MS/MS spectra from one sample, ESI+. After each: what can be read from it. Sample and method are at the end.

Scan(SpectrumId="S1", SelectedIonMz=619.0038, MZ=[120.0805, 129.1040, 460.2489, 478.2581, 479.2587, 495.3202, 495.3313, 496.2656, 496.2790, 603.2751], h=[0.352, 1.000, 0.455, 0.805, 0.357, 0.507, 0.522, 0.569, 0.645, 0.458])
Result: Low-mass fragments fit 120.0805 C8H10N+. Possible markers: 120.0805 (phenylalanine immonium). The spectrum may be mixed. tR 588 s. Collision energy 15.

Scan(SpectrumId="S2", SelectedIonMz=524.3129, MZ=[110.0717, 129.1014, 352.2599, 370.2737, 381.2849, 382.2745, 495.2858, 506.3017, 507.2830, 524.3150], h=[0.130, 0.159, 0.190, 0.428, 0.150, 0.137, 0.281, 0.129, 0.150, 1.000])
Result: Low-mass fragments fit 110.0717 C5H8N3+. Possible markers: 110.0717 (histidine immonium). tR 591 s. Collision energy 15.

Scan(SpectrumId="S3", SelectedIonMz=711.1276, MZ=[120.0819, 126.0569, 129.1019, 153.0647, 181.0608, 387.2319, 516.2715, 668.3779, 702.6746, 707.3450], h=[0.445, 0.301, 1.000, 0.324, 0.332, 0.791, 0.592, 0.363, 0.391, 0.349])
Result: Low-mass fragments fit 120.0819 C8H10N+. Possible markers: 120.0819 (phenylalanine immonium). The spectrum may be mixed. tR 593 s. Collision energy 15.

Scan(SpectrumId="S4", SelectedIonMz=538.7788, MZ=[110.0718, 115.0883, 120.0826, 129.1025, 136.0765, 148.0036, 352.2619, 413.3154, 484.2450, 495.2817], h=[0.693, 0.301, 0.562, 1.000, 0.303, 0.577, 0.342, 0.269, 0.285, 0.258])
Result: Low-mass fragments fit 136.0765 C8H10NO+, 129.1025 C6H13N2O+, 110.0718 C5H8N3+. Possible markers: 136.0765 (tyrosine immonium), 110.0718 (histidine immonium). The spectrum may be mixed. tR 597 s. Collision energy 15.

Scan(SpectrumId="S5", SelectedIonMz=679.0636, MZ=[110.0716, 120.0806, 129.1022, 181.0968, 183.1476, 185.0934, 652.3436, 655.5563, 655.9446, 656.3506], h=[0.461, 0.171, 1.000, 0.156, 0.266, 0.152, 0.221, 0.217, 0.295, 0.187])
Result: Low-mass fragments fit 120.0806 C8H10N+, 110.0716 C5H8N3+. Possible markers: 120.0806 (phenylalanine immonium), 110.0716 (histidine immonium). The spectrum may be mixed. tR 600 s. Collision energy 15.

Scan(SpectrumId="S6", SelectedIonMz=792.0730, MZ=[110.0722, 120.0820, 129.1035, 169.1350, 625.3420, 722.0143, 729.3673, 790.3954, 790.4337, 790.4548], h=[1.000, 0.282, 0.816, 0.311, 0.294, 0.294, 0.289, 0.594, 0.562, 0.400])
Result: Unassigned. The spectrum may be mixed. tR 602 s. Collision energy 15.

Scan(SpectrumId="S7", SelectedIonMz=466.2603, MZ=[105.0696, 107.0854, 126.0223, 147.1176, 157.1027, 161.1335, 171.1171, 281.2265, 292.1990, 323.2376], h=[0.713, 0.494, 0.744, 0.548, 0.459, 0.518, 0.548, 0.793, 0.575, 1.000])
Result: Ion formula probably C25H40NO5S+. tR 604 s. Collision energy 15.
Peak assignments: m/z 323.2376 C23H31O+; m/z 281.2265 C21H29+; m/z 171.1171 C13H15+; m/z 161.1335 C12H17+; m/z 147.1176 C11H15+; m/z 126.0223 C2H8NO3S+; m/z 107.0854 C8H11+; m/z 105.0696 C8H9+

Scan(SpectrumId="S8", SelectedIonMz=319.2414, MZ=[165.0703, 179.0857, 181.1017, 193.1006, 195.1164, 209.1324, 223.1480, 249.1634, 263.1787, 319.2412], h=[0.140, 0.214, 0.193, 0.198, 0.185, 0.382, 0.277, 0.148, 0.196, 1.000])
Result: Ion formula probably C24H31+. Another ion of the same compound would help confirm this. tR 614 s. Collision energy 15.
Peak assignments: m/z 319.2412 C24H31+ (precursor); m/z 249.1634 C19H21+ (C5H10 lost); m/z 223.1480 C17H19+ (C7H12 lost); m/z 209.1324 C16H17+; m/z 181.1017 C14H13+; m/z 179.0857 C14H11+; m/z 165.0703 C13H9+

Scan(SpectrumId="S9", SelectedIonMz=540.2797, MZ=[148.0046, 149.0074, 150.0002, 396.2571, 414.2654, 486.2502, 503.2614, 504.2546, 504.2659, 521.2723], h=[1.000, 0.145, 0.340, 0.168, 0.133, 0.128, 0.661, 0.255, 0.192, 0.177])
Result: Neutral losses: 3 H2O to 486.2502. tR 618 s. Collision energy 15.

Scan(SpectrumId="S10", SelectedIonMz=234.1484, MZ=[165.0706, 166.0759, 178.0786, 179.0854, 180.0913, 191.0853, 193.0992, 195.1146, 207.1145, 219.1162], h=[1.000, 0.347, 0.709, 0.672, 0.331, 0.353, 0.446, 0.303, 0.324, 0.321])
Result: Ion formula probably C14H20NO2+. Some main peaks are unassigned, so the spectrum may be mixed. tR 619 s. Collision energy 15.

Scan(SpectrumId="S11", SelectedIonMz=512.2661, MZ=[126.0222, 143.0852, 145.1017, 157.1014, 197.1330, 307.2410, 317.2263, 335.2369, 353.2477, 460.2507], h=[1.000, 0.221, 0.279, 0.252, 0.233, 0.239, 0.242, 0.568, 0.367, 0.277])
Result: Ion formula probably C26H42NO7S+. Class: Steroids and steroid derivatives. tR 624 s. Collision energy 15.
Peak assignments: m/z 460.2507 C23H40O7S+•; m/z 353.2477 C24H33O2+; m/z 335.2369 C24H31O+; m/z 317.2263 C24H29+; m/z 197.1330 C15H17+; m/z 157.1014 C12H13+; m/z 145.1017 C11H13+; m/z 143.0852 C11H11+; m/z 126.0222 C2H8NO3S+

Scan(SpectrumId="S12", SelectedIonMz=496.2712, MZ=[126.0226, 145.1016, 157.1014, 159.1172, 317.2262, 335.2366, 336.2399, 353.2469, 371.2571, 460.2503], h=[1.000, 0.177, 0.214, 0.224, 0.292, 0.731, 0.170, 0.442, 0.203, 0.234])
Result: C26H42NO6S+; most likely C26H41NO6S as [M+H]+. No structure assigned. Class: Steroids and steroid derivatives. tR 625 s. Collision energy 15.
Peak assignments: m/z 335.2366 C24H31O+; m/z 317.2262 C24H29+; m/z 159.1172 C12H15+; m/z 157.1014 C12H13+; m/z 145.1016 C11H13+; m/z 126.0226 C2H8NO3S+

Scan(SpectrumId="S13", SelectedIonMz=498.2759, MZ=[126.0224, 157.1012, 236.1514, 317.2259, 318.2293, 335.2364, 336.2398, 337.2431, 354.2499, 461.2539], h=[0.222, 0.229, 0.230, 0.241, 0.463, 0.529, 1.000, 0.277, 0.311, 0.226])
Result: Ion formula probably C26H42NO6S+. What was isolated is the M+2 isotope of that ion. tR 628 s. Collision energy 15.

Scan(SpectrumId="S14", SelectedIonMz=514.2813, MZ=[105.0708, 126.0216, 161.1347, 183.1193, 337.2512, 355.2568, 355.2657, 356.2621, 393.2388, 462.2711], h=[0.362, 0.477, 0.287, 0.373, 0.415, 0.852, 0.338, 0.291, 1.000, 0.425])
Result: Ion formula C26H44NO7S+; adduct and structure open. Another ion of the same compound would help confirm this. tR 633 s. Collision energy 15.

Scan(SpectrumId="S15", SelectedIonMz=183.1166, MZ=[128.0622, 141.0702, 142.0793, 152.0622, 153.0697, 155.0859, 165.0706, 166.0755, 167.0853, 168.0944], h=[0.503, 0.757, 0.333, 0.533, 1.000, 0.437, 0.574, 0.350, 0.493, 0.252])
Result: Ion formula probably C14H15+. This spectrum alone may not be enough to confirm it. tR 649 s. Collision energy 15.
Peak assignments: m/z 168.0944 C13H12+•; m/z 167.0853 C13H11+ (CH4 lost); m/z 155.0859 C12H11+ (C2H4 lost); m/z 153.0697 C12H9+ (C2H6 lost); m/z 141.0702 C11H9+ (C3H6 lost); m/z 128.0622 C10H8+•

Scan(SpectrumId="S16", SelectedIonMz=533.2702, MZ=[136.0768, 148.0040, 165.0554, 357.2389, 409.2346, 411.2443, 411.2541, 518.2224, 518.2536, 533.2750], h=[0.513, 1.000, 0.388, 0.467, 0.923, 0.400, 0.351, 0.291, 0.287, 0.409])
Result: Low-mass fragments fit 136.0768 C8H10NO+. Possible markers: 136.0768 (tyrosine immonium). tR 658 s. Collision energy 15.

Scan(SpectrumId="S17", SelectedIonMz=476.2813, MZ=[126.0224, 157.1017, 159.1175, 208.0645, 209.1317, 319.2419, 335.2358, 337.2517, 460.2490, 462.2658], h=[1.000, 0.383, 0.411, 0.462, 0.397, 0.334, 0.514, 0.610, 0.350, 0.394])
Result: Ion formula probably C27H42NO4S+. tR 672 s. Collision energy 15.
Peak assignments: m/z 319.2419 C24H31+; m/z 208.0645 C7H14NO4S+; m/z 159.1175 C12H15+; m/z 157.1017 C12H13+; m/z 126.0224 C2H8NO3S+

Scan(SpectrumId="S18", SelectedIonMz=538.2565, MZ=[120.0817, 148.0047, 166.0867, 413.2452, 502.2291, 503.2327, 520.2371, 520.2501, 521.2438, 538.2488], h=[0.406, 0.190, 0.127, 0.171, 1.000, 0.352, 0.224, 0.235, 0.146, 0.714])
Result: Neutral losses: H2O to 520.2501. Low-mass fragments fit 120.0817 C8H10N+. Possible markers: 120.0817 (phenylalanine immonium). tR 687 s. Collision energy 15.

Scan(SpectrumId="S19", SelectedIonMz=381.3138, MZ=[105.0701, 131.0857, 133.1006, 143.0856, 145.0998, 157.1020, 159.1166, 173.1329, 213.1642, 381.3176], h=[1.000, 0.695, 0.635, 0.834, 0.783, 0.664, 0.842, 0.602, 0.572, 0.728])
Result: Ranked ion formulas (unconfirmed): C27H41O+ 0.90. Assuming C27H41O+: fragment formulas: 213.1642 C16H21+, 173.1329 C13H17+, 159.1166 C12H15+, 157.1020 C12H13+, 143.0856 C11H11+, 131.0857 C10H11+, 105.0701 C8H9+. tR 688 s. Collision energy 15.

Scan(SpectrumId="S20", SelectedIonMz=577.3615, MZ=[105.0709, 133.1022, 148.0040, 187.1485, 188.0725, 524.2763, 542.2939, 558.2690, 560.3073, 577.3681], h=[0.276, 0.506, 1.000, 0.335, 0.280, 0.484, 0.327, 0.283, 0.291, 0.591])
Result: Ion formula probably C35H49N2O5+. Another ion of the same compound would help confirm this. tR 702 s. Collision energy 15.

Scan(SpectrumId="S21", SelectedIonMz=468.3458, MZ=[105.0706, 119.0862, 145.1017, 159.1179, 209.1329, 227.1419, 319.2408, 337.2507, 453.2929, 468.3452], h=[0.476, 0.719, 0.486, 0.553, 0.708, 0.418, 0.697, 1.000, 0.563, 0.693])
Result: Low-mass fragments fit 159.1179 C12H15+, 145.1017 C11H13+, 119.0862 C9H11+, 105.0706 C8H9+. tR 704 s. Collision energy 15.

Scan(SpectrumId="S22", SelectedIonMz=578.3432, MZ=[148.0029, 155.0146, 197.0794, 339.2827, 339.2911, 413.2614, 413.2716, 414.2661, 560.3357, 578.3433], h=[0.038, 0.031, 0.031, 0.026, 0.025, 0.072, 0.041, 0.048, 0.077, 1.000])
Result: Neutral losses: H2O to 560.3357. tR 709 s. Collision energy 15.

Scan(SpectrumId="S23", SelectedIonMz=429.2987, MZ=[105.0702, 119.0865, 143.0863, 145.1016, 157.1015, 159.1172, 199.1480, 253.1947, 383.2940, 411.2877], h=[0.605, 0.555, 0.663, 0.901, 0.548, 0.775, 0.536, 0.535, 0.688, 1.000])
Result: Ion formula C27H41O4+; adduct and structure open. Class: Steroids and steroid derivatives. tR 709 s. Collision energy 15.
Peak assignments: m/z 383.2940 C26H39O2+ (CH2O2 lost); m/z 253.1947 C19H25+; m/z 199.1480 C15H19+; m/z 159.1172 C12H15+; m/z 157.1015 C12H13+; m/z 145.1016 C11H13+; m/z 143.0863 C11H11+; m/z 119.0865 C9H11+; m/z 105.0702 C8H9+

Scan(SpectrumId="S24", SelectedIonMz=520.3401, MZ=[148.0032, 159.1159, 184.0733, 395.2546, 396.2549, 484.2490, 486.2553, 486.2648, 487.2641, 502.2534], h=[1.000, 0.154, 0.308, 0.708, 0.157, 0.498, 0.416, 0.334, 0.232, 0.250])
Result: No confident match or formula. tR 710 s. Collision energy 15.

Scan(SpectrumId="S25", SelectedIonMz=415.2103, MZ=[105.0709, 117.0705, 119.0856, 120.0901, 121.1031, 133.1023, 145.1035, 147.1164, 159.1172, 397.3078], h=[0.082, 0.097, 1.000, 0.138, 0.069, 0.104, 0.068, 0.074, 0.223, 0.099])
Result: Ion formula probably C24H31O6+. This scan alone may not settle the call. tR 724 s. Collision energy 15.
Peak assignments: m/z 159.1172 C12H15+; m/z 147.1164 C11H15+; m/z 133.1023 C10H13+; m/z 119.0856 C9H11+; m/z 117.0705 C9H9+; m/z 105.0709 C8H9+

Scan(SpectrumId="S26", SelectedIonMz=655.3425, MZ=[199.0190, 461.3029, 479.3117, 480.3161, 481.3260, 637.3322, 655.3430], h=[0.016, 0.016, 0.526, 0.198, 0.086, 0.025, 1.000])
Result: Neutral losses: C6H8O6 to 479.3117. Ranked ion formulas (unconfirmed): C32H51N2O12+ 0.54. The first would be C32H50N2O12 as [M+H]+. Assuming C32H51N2O12+: fragments: 637.3322 C32H49N2O11+, 479.3117 C26H43N2O6+. tR 724 s. Collision energy 15.

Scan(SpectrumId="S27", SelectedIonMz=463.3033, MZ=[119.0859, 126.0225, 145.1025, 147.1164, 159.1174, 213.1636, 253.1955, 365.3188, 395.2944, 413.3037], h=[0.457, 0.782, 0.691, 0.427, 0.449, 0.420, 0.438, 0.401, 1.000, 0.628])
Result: Ion formula probably C27H43O6+. tR 740 s. Collision energy 15.
Peak assignments: m/z 253.1955 C19H25+; m/z 213.1636 C16H21+; m/z 159.1174 C12H15+; m/z 147.1164 C11H15+; m/z 145.1025 C11H13+; m/z 119.0859 C9H11+

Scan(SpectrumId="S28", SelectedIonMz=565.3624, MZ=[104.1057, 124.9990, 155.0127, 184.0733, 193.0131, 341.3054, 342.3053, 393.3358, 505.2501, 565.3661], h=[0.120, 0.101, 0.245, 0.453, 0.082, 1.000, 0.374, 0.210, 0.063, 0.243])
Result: Ranked ion formulas (unconfirmed): C26H53N4O7S+ 0.36. tR 853 s. Collision energy 15.

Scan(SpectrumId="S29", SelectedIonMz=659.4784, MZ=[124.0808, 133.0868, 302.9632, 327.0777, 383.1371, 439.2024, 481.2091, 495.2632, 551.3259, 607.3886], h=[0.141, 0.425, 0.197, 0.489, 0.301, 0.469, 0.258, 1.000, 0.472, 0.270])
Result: Low-mass fragments fit 133.0868 C6H13O3+. Possible markers: 133.0868 (polyethylene glycol unit). The spectrum may be mixed. tR 925 s. Collision energy 15.

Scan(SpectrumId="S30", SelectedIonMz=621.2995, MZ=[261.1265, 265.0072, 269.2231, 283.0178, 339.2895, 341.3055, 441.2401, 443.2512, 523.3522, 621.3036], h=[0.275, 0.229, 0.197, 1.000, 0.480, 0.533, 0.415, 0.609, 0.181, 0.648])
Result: Ion formula C27H51NaO12P+; adduct and structure open. tR 949 s. Collision energy 15.

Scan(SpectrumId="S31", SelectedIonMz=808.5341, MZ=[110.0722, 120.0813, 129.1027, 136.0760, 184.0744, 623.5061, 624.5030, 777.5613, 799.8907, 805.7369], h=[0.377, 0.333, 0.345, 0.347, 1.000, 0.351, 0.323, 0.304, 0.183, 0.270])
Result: Low-mass fragments fit 136.0760 C8H10NO+, 129.1027 C6H13N2O+, 120.0813 C8H10N+. Possible markers: 136.0760 (tyrosine immonium), 120.0813 (phenylalanine immonium). The spectrum may be mixed. tR 954 s. Collision energy 15.

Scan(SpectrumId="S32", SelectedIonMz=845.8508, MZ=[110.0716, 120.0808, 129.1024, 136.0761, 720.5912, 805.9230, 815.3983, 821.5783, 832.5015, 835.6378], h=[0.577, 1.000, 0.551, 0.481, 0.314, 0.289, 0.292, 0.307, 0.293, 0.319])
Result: Low-mass fragments fit 136.0761 C8H10NO+, 120.0808 C8H10N+, 110.0716 C5H8N3+. Possible markers: 136.0761 (tyrosine immonium), 120.0808 (phenylalanine immonium), 110.0716 (histidine immonium). The spectrum may be mixed. tR 955 s. Collision energy 15.

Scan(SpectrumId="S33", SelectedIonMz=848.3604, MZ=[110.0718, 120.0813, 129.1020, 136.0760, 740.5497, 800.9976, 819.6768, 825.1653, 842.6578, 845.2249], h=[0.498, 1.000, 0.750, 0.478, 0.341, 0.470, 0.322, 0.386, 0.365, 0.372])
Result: Low-mass fragments fit 136.0760 C8H10NO+, 120.0813 C8H10N+. Possible markers: 136.0760 (tyrosine immonium), 120.0813 (phenylalanine immonium). The spectrum may be mixed. tR 957 s. Collision energy 15.

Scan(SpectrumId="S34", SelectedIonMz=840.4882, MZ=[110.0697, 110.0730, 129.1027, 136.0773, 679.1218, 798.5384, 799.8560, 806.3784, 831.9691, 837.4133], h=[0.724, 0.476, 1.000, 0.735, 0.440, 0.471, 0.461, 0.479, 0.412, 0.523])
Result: Ion formula probably C44H77KNNaO8P+. Another ion of the same compound would help confirm this. Some main peaks are unassigned, so the spectrum may be mixed. The spectrum may be mixed. tR 958 s. Collision energy 15.

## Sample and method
MS platform: Waters SYNAPT G2-S
